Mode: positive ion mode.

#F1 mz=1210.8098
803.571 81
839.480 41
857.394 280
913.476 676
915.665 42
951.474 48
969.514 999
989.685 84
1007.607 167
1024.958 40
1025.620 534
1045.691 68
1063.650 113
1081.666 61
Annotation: Best ion formula, uncertain: C61H109N11NaO12+. (p = 0.57). Retention 34.5 min.
Chance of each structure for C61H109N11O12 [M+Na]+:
Cyclosporin B, CC=CCC(C)C(O)C1C(=O)NC(C)C(=O)N(C)CC(=O)N(C)C(CC(C)C)C(=O)NC(C(C)C)C(=O)N(C)C(CC(C)C)C(=O)NC(C)C(=O)NC(C)C(=O)N(C)C(CC(C)C)C(=O)N(C)C(CC(C)C)C(=O)N(C)C(C(C)C)C(=O)N1C, p=4%
Cyclosporin E, CC=CCC(C)C(O)C1C(=O)NC(CC)C(=O)N(C)CC(=O)N(C)C(CC(C)C)C(=O)NC(C(C)C)C(=O)N(C)C(CC(C)C)C(=O)NC(C)C(=O)NC(C)C(=O)N(C)C(CC(C)C)C(=O)N(C)C(CC(C)C)C(=O)NC(C(C)C)C(=O)N1C, p=4%
cyclosporin A metabolite M21, CC=CCC(C)C(O)C1C(=O)NC(CC)C(=O)N(C)CC(=O)NC(CC(C)C)C(=O)NC(C(C)C)C(=O)N(C)C(CC(C)C)C(=O)NC(C)C(=O)NC(C)C(=O)N(C)C(CC(C)C)C(=O)N(C)C(CC(C)C)C(=O)N(C)C(C(C)C)C(=O)N1C, p=3%
something else, p=89%
Assigned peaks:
913.476 C41H66N10NaO12+
1025.620 C51H86N8NaO12+
1081.666 C53H90N10NaO12+

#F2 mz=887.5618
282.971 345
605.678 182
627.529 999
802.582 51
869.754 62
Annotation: Likely formula C47H83O13P ([M+H]+, ion C47H84O13P+). Class: Glycerophospholipids. (p = 0.76). Retention 33.9 min.

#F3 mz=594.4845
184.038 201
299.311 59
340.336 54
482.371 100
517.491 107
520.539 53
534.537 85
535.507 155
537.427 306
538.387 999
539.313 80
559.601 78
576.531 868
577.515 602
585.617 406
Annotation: Best ion formula, uncertain: C32H69NO6P+. A better scan would help confirm this. Much of the strong signal is not assigned to this ion. Retention 36.1 min.

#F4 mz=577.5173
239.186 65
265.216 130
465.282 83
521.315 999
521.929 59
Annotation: Best ion formula, uncertain: C37H69O4+. A better scan would help confirm this. Much of the strong signal is not assigned to this ion. Retention 35.4 min.

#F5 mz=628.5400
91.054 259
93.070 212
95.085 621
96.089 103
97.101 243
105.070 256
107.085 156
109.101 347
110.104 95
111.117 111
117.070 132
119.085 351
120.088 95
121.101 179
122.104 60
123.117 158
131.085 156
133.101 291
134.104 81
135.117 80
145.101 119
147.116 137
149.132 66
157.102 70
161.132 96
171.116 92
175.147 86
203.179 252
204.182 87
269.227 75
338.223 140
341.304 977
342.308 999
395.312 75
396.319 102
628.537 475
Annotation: By mass alone: 171.116 C13H15+, 161.132 C12H17+, 157.102 C12H13+, 149.132 C11H17+, 147.116 C11H15+, 145.101 C11H13+, 135.117 C10H15+, 133.101 C10H13+, 131.085 C10H11+, 123.117 C9H15+, 121.101 C9H13+, 119.085 C9H11+, 117.070 C9H9+, 111.117 C8H15+, 109.101 C8H13+, 107.085 C8H11+, 105.070 C8H9+, 97.101 C7H13+, 95.085 C7H11+, 93.070 C7H9+, 91.054 C7H7+. Possible markers: 91.054 (benzyl or tropylium). Retention 35.5 min.

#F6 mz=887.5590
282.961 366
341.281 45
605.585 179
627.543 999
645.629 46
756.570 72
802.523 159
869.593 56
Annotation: Likely formula C47H83O13P ([M+H]+, ion C47H84O13P+). (p = 0.80). Retention 35.6 min.
Assigned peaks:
605.585 C40H77O3+
627.543 C38H76O4P+

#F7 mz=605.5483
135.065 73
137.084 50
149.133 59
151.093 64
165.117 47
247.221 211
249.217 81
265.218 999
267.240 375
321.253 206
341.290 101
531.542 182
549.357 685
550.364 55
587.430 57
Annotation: Best ion formula, uncertain: C39H73O4+. Retention 35.4 min.

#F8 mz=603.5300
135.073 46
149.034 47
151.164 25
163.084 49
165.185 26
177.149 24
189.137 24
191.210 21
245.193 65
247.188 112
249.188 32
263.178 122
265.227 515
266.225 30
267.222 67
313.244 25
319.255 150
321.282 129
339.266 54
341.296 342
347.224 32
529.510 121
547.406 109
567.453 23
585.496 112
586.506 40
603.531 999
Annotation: Best ion formula, uncertain: C39H71O4+. A better scan would help confirm this. Much of the strong signal is not assigned to this ion. Retention 34.7 min.

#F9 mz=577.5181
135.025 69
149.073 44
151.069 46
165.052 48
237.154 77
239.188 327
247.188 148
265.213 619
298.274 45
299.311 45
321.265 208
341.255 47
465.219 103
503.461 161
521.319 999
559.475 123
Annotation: Best ion formula, uncertain: C37H69O4+. Much of the strong signal is not assigned to this ion. Retention 34.4 min.

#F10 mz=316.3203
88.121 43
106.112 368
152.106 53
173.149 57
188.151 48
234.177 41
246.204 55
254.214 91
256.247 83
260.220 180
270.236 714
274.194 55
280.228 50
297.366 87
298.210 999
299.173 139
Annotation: Best ion formula, uncertain: C19H42NO2+. Retention 34.5 min.

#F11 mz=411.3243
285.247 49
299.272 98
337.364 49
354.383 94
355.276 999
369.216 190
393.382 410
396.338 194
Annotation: Best ion formula, uncertain: C28H43O2+. A better scan would help confirm this. Retention 35.4 min.

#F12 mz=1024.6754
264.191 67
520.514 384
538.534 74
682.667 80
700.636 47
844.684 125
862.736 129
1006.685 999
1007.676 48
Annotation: Best ion formula, uncertain: C52H98NO18+. Much of the strong signal is not assigned to this ion. Retention 35.0 min.

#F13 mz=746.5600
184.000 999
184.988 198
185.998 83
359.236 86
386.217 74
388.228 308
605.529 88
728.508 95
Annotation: Candidate ion formulas, none certain: C41H82NO6P2+ (score 0.23, explains 90%). Retention 35.6 min.

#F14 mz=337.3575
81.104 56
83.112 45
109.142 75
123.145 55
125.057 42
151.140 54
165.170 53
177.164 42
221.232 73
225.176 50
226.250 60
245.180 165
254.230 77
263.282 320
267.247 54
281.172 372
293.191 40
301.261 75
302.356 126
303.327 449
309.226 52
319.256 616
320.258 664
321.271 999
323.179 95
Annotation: Best ion formula, uncertain: C22H45N2+. Much of the strong signal is not assigned to this ion. Retention 34.0 min.

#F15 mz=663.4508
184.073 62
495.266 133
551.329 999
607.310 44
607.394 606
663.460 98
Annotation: [M+H]+ of C42H63O4P; probably Tris(2,4-di-tert-butylphenyl)phosphate, CC(C)(C)c1ccc(OP(=O)(Oc2ccc(C(C)(C)C)cc2C(C)(C)C)Oc2ccc(C(C)(C)C)cc2C(C)(C)C)c(C(C)(C)C)c1 or a near isomer. Class: Organic phosphoric acids and derivatives. (p = 0.76). Retention 34.1 min.
Chance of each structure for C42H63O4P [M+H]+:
Tris(2,4-di-tert-butylphenyl)phosphate, CC(C)(C)c1ccc(OP(=O)(Oc2ccc(C(C)(C)C)cc2C(C)(C)C)Oc2ccc(C(C)(C)C)cc2C(C)(C)C)c(C(C)(C)C)c1, p=38%
something else, p=62%
Assigned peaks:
495.266 C30H40O4P+
551.329 C34H48O4P+
607.394 C38H56O4P+ (loss of C4H8)
663.460 C42H64O4P+ (precursor)

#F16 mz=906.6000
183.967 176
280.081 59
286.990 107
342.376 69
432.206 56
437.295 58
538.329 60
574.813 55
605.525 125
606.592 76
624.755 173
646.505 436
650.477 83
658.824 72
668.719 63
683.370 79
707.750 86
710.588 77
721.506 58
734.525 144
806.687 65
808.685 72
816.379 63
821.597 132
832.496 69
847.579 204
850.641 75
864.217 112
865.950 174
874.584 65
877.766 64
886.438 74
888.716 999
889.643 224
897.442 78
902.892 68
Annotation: Best ion formula, uncertain: C47H87NO13P+. The selected precursor is its M+2 isotope peak. Retention 34.4 min.

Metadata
Sample origin: Homo sapiens
Acquired on: LTQ Orbitrap Velos
Preparation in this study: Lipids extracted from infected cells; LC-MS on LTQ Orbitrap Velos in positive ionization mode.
Treatment: icSARS-CoV infection
Method: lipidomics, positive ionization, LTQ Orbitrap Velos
Material: cells
Strain: 2B4
Time: 12 h post-infection
Dose: MOI 5
Dataset: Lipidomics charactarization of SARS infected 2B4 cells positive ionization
